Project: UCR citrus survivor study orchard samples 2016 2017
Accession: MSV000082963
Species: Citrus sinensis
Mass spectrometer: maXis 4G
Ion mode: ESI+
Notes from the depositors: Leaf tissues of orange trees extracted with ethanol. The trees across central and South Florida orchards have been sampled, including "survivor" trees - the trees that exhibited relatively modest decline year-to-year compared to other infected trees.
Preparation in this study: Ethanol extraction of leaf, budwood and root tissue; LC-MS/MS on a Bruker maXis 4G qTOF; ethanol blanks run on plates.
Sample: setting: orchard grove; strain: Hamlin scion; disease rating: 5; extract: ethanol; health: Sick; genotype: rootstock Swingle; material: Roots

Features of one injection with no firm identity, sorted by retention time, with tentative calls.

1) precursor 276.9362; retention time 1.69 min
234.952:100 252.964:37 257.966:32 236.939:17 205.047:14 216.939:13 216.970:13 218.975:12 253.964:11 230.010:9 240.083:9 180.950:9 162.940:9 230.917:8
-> Reads as inorganic or metal-containing ion. A better scan would help confirm this. Estimated probability 0.76.

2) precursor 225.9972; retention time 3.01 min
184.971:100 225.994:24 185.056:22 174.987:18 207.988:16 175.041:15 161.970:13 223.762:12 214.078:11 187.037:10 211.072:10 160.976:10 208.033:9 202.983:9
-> Best ion formula, uncertain: C8H9BrN3+.

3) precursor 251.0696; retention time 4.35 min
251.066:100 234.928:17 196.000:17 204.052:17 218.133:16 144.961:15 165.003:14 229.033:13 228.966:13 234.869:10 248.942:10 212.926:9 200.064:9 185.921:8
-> Best ion formula, uncertain: C14H12NaO3+. Another ion of the same compound would help confirm this.

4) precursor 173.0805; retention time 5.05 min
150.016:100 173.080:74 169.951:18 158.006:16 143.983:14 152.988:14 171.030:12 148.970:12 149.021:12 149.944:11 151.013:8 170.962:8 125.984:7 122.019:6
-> Best ion formula, uncertain: C8H13O4+. This spectrum alone may not be enough to confirm it. Some main peaks are unassigned, so the spectrum may be mixed.

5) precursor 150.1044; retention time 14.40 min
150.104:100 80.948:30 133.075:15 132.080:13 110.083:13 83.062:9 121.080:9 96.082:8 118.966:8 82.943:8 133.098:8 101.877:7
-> Formula: undetermined. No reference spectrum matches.
